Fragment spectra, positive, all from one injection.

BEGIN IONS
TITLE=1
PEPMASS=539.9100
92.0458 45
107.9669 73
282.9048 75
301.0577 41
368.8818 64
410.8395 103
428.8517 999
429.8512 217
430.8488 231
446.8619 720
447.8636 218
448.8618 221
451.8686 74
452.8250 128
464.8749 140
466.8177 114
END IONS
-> Reads as inorganic or metal-containing ion. Elutes at 5.9 min.

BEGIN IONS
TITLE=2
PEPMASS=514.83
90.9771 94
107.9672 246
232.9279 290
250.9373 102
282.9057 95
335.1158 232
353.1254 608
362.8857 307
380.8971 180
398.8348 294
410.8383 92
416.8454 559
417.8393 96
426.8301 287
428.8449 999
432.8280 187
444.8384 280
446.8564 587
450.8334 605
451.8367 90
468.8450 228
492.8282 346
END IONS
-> Reads as inorganic or metal-containing ion. Elutes at 6.1 min.

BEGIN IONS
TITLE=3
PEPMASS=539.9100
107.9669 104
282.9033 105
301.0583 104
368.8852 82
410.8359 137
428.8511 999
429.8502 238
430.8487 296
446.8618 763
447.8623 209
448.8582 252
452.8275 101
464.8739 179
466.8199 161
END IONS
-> Reads as inorganic or metal-containing ion. Elutes at 6.3 min.

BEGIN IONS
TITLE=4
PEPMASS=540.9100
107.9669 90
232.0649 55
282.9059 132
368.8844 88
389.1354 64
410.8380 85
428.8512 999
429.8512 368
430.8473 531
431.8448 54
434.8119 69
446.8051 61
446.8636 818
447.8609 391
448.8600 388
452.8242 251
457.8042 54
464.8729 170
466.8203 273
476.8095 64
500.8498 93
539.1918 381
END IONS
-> Reads as inorganic or metal-containing ion. Elutes at 6.4 min.

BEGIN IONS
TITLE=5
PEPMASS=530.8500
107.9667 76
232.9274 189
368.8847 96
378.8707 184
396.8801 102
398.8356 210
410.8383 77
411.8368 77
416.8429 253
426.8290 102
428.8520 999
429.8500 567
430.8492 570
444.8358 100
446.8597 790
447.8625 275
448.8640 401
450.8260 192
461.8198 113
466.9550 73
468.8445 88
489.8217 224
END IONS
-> Reads as inorganic or metal-containing ion. Elutes at 6.4 min.

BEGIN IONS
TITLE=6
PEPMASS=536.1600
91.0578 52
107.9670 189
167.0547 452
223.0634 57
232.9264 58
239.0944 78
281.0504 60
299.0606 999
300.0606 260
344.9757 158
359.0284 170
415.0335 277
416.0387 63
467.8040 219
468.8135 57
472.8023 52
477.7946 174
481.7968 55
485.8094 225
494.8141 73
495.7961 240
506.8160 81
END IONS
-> Reads as siloxane background ion. Elutes at 6.8 min.

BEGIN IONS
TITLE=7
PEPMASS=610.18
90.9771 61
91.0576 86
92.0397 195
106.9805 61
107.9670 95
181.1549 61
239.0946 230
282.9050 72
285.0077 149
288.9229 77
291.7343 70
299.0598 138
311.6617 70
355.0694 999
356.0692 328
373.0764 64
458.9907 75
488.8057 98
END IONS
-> Reads as siloxane background ion. Elutes at 6.8 min.

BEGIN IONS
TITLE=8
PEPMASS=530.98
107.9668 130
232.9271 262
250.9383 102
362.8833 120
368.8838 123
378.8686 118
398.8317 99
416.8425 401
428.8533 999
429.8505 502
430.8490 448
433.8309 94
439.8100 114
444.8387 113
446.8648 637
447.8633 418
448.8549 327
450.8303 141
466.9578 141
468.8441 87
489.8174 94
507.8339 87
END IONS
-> Reads as inorganic or metal-containing ion. Elutes at 6.9 min.

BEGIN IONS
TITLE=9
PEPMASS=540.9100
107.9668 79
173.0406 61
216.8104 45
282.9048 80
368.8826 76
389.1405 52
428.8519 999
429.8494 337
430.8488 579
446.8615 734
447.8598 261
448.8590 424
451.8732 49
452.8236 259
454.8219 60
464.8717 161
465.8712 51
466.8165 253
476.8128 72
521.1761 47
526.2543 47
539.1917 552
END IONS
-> Reads as inorganic or metal-containing ion. Elutes at 6.9 min.

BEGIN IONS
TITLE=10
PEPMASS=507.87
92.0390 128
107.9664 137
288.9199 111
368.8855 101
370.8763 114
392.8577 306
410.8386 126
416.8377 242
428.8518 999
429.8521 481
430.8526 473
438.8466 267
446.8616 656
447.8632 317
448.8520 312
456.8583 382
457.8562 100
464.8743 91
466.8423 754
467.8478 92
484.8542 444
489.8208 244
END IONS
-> Reads as inorganic or metal-containing ion. Elutes at 7.0 min.

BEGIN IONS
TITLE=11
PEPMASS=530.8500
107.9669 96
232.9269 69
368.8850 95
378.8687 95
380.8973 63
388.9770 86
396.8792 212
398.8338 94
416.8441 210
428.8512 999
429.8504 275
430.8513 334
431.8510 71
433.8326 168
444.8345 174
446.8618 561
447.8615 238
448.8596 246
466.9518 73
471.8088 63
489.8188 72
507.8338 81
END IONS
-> Reads as inorganic or metal-containing ion. Elutes at 7.1 min.

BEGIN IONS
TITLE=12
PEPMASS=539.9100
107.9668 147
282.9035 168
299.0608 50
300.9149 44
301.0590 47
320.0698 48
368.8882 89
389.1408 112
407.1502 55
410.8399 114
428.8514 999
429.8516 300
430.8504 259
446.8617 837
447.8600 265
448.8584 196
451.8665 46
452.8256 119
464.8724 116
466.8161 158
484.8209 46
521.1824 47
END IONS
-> Reads as inorganic or metal-containing ion. Elutes at 7.2 min.

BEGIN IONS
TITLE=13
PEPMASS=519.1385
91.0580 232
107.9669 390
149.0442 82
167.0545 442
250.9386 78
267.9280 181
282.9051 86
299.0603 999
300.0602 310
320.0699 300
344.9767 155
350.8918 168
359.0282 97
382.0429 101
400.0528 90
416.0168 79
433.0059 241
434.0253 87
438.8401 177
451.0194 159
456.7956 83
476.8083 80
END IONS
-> Reads as siloxane background ion. Elutes at 7.3 min.

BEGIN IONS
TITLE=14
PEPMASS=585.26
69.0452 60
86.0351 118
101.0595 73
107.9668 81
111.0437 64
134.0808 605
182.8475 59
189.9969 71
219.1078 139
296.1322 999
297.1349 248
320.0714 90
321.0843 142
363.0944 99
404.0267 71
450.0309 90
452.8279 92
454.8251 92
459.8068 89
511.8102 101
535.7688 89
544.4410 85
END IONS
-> Low-mass fragments fit 134.0808 C5H12NO3+, 69.0452 C3H5N2+. Elutes at 7.3 min.

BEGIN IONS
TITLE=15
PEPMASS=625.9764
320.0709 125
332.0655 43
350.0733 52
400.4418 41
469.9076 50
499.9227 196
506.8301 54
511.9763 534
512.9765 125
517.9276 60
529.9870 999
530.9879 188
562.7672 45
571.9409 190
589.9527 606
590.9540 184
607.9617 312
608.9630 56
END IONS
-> Reads as inorganic or metal-containing ion. Elutes at 7.5 min.

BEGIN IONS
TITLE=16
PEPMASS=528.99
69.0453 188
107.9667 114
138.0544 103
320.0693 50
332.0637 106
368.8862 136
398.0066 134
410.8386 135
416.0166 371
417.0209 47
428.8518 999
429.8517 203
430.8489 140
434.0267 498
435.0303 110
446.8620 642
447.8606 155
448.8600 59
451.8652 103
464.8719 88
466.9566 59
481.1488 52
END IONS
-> Reads as inorganic or metal-containing ion. Elutes at 7.6 min.

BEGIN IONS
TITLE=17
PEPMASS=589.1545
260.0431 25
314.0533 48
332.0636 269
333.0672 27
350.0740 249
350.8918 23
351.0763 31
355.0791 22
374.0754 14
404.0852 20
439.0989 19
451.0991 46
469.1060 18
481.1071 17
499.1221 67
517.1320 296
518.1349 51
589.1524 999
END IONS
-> Unassigned. Elutes at 7.6 min.

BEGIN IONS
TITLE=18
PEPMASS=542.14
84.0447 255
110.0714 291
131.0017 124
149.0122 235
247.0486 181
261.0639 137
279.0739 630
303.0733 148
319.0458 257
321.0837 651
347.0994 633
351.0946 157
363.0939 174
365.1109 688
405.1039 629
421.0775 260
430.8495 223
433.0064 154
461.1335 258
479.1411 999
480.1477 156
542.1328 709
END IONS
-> Low-mass fragments fit 110.0714 C5H8N3+, 84.0447 C4H6NO+. Commonly read as 110.0714 (histidine immonium), 84.0447 (glutamate or glutamine fragment), though other structures fit. Elutes at 7.8 min.

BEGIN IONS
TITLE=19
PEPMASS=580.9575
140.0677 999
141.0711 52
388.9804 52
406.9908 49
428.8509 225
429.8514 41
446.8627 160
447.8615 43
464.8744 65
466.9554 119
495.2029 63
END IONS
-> Reads as inorganic or metal-containing ion. Elutes at 7.8 min.

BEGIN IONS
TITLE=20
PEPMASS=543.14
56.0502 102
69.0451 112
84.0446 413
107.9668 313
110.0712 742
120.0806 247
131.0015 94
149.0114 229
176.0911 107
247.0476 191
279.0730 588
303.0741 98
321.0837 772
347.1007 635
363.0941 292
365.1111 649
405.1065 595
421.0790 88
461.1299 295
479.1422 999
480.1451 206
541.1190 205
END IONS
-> Low-mass fragments fit 120.0806 C8H10N+, 110.0712 C5H8N3+, 84.0446 C4H6NO+, 69.0451 C3H5N2+, 56.0502 C3H6N+. Commonly read as 120.0806 (phenylalanine immonium), 110.0712 (histidine immonium), 84.0446 (glutamate or glutamine fragment), though other structures fit. Elutes at 7.8 min.

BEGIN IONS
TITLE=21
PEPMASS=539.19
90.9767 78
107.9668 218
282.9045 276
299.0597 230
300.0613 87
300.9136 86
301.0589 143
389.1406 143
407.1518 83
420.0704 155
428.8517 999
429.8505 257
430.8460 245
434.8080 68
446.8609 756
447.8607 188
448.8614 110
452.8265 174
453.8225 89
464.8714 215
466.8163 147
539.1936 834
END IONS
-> No confident match or formula. Elutes at 7.9 min.

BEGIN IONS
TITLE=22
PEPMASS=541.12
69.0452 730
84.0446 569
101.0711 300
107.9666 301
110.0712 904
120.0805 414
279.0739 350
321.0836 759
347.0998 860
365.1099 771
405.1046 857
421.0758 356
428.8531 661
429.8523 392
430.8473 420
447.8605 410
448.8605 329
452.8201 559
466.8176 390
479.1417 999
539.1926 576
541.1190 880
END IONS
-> Low-mass fragments fit 120.0805 C8H10N+, 110.0712 C5H8N3+, 101.0711 C4H9N2O+, 84.0446 C4H6NO+, 69.0452 C3H5N2+. Commonly read as 120.0805 (phenylalanine immonium), 110.0712 (histidine immonium), 84.0446 (glutamate or glutamine fragment), though other structures fit. Elutes at 7.9 min.

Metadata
Species: Nostoc punctiforme
Mass spectrometer: Q Exactive
Preparation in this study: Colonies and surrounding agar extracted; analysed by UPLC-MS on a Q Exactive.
Study design: Nostoc punctiforme wild type and a pks2 knockout mutant were grown on nitrogen-replete (BG11) and nitrogen-free (BG110) agar. Colonies and surrounding agar were extracted to compare metabolite profiles between mutant and wild type.
This injection: extract: colony and surrounding agar; genotype: wild type; strain: ATCC 29133 (PCC 73102)
Study: Nostoc punctiforme ATCC 29133
